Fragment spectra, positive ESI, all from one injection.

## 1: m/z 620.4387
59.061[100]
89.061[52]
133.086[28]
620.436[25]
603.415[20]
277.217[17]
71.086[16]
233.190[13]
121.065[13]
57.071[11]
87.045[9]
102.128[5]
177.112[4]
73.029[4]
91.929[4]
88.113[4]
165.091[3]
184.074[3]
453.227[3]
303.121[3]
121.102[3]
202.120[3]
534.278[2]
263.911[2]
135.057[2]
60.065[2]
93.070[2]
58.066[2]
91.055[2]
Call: Composition C32H62NO10+; not identified further. Estimated probability 0.99. tR 173 s.
Peak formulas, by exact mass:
m/z 57.071 C4H9+
m/z 71.086 C5H11+
m/z 73.029 C3H5O2+
m/z 87.045 C4H7O2+
m/z 89.061 C4H9O2+
m/z 121.065 C8H9O+
m/z 133.086 C6H13O3+
m/z 177.112 C8H17O4+
m/z 233.190 C16H25O+
m/z 277.217 C18H29O2+
m/z 603.415 C32H59O10+ (loss of NH3)
m/z 620.436 C32H62NO10+ precursor

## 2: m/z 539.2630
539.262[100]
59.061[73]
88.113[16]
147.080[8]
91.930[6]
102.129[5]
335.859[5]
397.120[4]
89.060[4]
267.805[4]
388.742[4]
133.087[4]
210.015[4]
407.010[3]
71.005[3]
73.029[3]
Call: Fragments with one fitting formula: 102.129 C6H16N+, 89.060 C4H9O2+, 88.113 C5H14N+, 59.061 C2H7N2+. tR 174 s.

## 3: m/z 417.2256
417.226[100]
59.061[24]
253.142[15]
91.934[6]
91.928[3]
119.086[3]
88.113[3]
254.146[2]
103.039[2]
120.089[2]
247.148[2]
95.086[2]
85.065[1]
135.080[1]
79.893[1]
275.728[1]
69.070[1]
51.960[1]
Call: Fragments with one fitting formula: 103.039 C4H7O3+, 95.086 C7H11+, 88.113 C5H14N+, 59.061 C2H7N2+. tR 175 s.

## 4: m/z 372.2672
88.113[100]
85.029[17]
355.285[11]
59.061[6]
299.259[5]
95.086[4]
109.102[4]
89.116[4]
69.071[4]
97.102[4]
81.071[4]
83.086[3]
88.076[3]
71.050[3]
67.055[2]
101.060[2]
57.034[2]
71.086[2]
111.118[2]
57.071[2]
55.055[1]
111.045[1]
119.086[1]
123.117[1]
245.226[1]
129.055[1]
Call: Fragments with one fitting formula: 88.113 C5H14N+, 85.029 C4H5O2+, 59.061 C2H7N2+. tR 175 s.

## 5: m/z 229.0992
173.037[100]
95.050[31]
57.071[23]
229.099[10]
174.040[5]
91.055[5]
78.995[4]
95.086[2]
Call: Ion C11H18O3P+, likely [M+H]+ of C11H17O3P; structure open. Class: Benzene and substituted derivatives. This scan alone may not settle the call. Estimated probability 0.76. tR 175 s.
Structure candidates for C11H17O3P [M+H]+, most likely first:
(4-tert-butylphenoxy)-methylphosphinic acid, CC(C)(C)c1ccc(OP(C)(=O)O)cc1 7%
[butoxy(methyl)phosphoryl]oxybenzene, CCCCOP(C)(=O)Oc1ccccc1 3%
other 90%
Peak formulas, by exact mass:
m/z 57.071 C4H9+
m/z 91.055 C7H7+
m/z 173.037 C7H10O3P+ (loss of C4H8)
m/z 229.099 C11H18O3P+ precursor

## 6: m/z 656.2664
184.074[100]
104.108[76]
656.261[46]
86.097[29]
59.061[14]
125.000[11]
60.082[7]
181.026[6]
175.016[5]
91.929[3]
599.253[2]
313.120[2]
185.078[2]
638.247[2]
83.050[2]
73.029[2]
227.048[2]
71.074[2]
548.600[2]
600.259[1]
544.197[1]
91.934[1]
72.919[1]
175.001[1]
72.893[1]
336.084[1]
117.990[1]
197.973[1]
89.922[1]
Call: Fragments with one fitting formula: 104.108 C5H14NO+, 86.097 C5H12N+, 60.082 C3H10N+, 59.061 C2H7N2+. Possible markers: 104.108 (choline). tR 176 s.

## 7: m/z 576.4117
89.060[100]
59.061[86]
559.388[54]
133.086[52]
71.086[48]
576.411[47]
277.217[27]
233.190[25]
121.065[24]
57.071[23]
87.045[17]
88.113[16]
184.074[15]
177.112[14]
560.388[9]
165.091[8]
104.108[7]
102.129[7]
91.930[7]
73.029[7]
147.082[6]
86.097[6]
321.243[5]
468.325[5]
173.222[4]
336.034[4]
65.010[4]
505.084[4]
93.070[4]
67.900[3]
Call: [M+NH4]+ of C30H54O9; best candidate, uncertain: Anapoe-X-114, CC(C)(C)CC(C)(C)c1ccc(OCCOCCOCCOCCOCCOCCOCCOCCO)cc1. Estimated probability 0.56. tR 176 s.
Structure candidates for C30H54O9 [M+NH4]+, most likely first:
Anapoe-X-114, CC(C)(C)CC(C)(C)c1ccc(OCCOCCOCCOCCOCCOCCOCCOCCO)cc1 56%
CCCCCCCCc1ccc(OCCOCCOCCOCCOCCOCCOCCOCCO)cc1 13%
other 31%
Peak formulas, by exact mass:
m/z 57.071 C4H9+
m/z 71.086 C5H11+
m/z 73.029 C3H5O2+
m/z 87.045 C4H7O2+
m/z 89.060 C4H9O2+
m/z 121.065 C8H9O+
m/z 133.086 C6H13O3+
m/z 147.082 C10H11O+
m/z 165.091 C10H13O2+
m/z 177.112 C8H17O4+
m/z 233.190 C16H25O+
m/z 277.217 C18H29O2+
m/z 559.388 C30H55O9+ (loss of NH3)
m/z 576.411 C30H58NO9+ precursor

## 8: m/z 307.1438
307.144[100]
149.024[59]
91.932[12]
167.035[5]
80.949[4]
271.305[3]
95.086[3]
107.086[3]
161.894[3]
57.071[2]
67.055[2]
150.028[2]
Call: Composition C15H25NaO3P+; not identified further. This ion alone may not settle the call. tR 176 s.

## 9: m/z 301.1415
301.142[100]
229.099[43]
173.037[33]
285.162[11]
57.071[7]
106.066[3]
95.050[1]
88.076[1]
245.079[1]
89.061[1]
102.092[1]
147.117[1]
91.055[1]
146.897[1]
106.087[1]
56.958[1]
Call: Fragments with one fitting formula: 106.066 C7H8N+, 57.071 C4H9+. tR 177 s.

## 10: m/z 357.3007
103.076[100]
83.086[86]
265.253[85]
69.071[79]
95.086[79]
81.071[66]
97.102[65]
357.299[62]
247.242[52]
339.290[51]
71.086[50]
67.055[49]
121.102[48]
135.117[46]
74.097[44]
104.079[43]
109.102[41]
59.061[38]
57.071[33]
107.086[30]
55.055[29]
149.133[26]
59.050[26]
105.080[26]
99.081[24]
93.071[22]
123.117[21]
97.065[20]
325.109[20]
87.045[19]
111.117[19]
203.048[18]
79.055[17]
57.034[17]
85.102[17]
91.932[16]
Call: Ion C21H41O4+, likely [M+H]+ of C21H40O4; structure open. Estimated probability 0.97. tR 178 s.
Peak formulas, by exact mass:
m/z 55.055 C4H7+
m/z 57.034 C3H5O+
m/z 57.071 C4H9+
m/z 59.050 C3H7O+
m/z 67.055 C5H7+
m/z 69.071 C5H9+
m/z 71.086 C5H11+
m/z 79.055 C6H7+
m/z 81.071 C6H9+
m/z 83.086 C6H11+
m/z 85.102 C6H13+
m/z 87.045 C4H7O2+
m/z 93.071 C7H9+
m/z 95.086 C7H11+
m/z 97.065 C6H9O+
m/z 97.102 C7H13+
m/z 99.081 C6H11O+
m/z 103.076 C5H11O2+
m/z 107.086 C8H11+
m/z 109.102 C8H13+
m/z 111.117 C8H15+
m/z 121.102 C9H13+
m/z 123.117 C9H15+
m/z 135.117 C10H15+
m/z 149.133 C11H17+
m/z 247.242 C18H31+
m/z 265.253 C18H33O+ (loss of C3H8O3)
m/z 339.290 C21H39O3+ (loss of H2O)
m/z 357.299 C21H41O4+ precursor

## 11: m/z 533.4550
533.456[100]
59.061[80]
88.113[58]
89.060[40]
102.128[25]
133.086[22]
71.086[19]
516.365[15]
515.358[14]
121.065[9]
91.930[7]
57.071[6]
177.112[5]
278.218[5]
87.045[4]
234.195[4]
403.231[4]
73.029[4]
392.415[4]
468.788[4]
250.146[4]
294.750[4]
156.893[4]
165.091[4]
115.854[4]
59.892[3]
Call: Composition C32H62NaO4+; not identified further. This ion alone may not settle the call. Some main peaks are unassigned, so the spectrum may be mixed. tR 178 s.

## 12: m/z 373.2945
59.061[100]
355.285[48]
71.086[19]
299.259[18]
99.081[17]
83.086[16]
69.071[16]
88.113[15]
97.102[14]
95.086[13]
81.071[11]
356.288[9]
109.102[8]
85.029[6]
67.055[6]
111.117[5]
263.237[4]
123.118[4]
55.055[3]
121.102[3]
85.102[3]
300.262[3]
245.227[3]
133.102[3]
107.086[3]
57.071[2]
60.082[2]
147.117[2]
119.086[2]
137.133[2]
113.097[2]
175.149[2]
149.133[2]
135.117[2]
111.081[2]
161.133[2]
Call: Composition C21H41O5+; not identified further. Estimated probability 1.00. tR 179 s.
Peak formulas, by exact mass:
m/z 67.055 C5H7+
m/z 69.071 C5H9+
m/z 71.086 C5H11+
m/z 81.071 C6H9+
m/z 83.086 C6H11+
m/z 85.029 C4H5O2+
m/z 95.086 C7H11+
m/z 97.102 C7H13+
m/z 99.081 C6H11O+
m/z 109.102 C8H13+
m/z 111.117 C8H15+
m/z 263.237 C18H31O+
m/z 299.259 C18H35O3+ (loss of C3H6O2)
m/z 355.285 C21H39O4+ (loss of H2O)

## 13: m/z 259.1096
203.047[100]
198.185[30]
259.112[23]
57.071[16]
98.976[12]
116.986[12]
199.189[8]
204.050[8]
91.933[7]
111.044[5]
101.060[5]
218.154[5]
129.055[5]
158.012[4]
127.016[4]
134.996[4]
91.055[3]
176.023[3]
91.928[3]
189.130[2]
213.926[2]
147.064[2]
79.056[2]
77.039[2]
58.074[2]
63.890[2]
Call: [M+H]+ of C12H19O4P; best candidate, uncertain: (4-tert-butylphenyl) dimethyl phosphate, COP(=O)(OC)Oc1ccc(C(C)(C)C)cc1. Estimated probability 0.61. tR 179 s.
Structure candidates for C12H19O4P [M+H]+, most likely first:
(4-tert-butylphenyl) dimethyl phosphate, COP(=O)(OC)Oc1ccc(C(C)(C)C)cc1 61%
other 39%
Peak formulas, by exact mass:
m/z 57.071 C4H9+
m/z 127.016 C2H8O4P+
m/z 203.047 C8H12O4P+ (loss of C4H8)
m/z 259.112 C12H20O4P+ precursor

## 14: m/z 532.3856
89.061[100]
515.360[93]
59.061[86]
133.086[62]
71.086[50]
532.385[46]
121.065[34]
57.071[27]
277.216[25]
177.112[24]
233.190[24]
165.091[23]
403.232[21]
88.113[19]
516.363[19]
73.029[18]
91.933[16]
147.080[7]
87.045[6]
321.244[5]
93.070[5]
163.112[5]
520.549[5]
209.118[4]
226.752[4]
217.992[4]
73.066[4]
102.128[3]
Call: Likely CC(C)(C)CC(C)(C)c1ccc(OCCOCCOCCOCCOCCOCCOCCO)cc1 (C28H50O8, [M+NH4]+). Estimated probability 0.71. tR 179 s.
Structure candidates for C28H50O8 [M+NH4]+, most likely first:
CC(C)(C)CC(C)(C)c1ccc(OCCOCCOCCOCCOCCOCCOCCO)cc1 71%
CCCCCCCCc1ccc(OCCOCCOCCOCCOCCOCCOCCO)cc1 6%
other 23%
Peak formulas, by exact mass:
m/z 57.071 C4H9+
m/z 71.086 C5H11+
m/z 73.029 C3H5O2+
m/z 87.045 C4H7O2+
m/z 93.070 C7H9+
m/z 121.065 C8H9O+
m/z 147.080 C10H11O+
m/z 163.112 C11H15O+
m/z 165.091 C10H13O2+
m/z 209.118 C12H17O3+
m/z 233.190 C16H25O+
m/z 277.216 C18H29O2+
m/z 403.232 C20H35O8+
m/z 515.360 C28H51O8+ (loss of NH3)
m/z 532.385 C28H54NO8+ precursor

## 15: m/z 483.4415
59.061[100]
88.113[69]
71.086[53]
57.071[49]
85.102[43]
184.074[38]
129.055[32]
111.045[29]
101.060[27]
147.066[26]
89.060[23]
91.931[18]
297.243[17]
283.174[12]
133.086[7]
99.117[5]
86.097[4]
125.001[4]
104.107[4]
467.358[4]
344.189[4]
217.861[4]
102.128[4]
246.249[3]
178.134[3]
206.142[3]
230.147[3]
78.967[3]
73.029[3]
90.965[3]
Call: Fragments with one fitting formula: 99.117 C7H15+, 89.060 C4H9O2+, 88.113 C5H14N+, 85.102 C6H13+, 71.086 C5H11+, 59.061 C2H7N2+, 57.071 C4H9+. Possible markers: 89.060 (polyethylene glycol unit). tR 179 s.

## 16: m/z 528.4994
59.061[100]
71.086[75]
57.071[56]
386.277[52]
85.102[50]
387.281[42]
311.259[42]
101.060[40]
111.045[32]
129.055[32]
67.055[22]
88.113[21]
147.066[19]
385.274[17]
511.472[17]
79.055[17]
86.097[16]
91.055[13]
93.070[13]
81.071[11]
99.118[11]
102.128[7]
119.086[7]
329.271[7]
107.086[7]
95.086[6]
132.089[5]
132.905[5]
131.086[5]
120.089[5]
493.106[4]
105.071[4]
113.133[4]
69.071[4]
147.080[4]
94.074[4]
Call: Composition C32H66NO4+; not identified further. Estimated probability 0.96. tR 180 s.
Peak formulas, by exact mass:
m/z 57.071 C4H9+
m/z 67.055 C5H7+
m/z 69.071 C5H9+
m/z 71.086 C5H11+
m/z 79.055 C6H7+
m/z 81.071 C6H9+
m/z 85.102 C6H13+
m/z 91.055 C7H7+
m/z 93.070 C7H9+
m/z 95.086 C7H11+
m/z 99.118 C7H15+
m/z 101.060 C5H9O2+
m/z 105.071 C8H9+
m/z 107.086 C8H11+
m/z 111.045 C6H7O2+
m/z 113.133 C8H17+
m/z 119.086 C9H11+
m/z 129.055 C6H9O3+
m/z 131.086 C10H11+
m/z 147.066 C6H11O4+
m/z 329.271 C19H37O4+
m/z 511.472 C32H63O4+ (loss of NH3)

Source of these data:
Species: Homo sapiens
Acquired on: Q-Exactive
Study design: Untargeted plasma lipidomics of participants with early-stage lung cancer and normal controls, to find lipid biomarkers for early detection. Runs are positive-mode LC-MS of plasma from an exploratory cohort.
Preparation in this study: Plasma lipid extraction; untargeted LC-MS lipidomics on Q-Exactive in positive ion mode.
Method: positive mode LC-MS, Q-Exactive
Clinical group: early-stage lung cancer
Material: plasma
Project: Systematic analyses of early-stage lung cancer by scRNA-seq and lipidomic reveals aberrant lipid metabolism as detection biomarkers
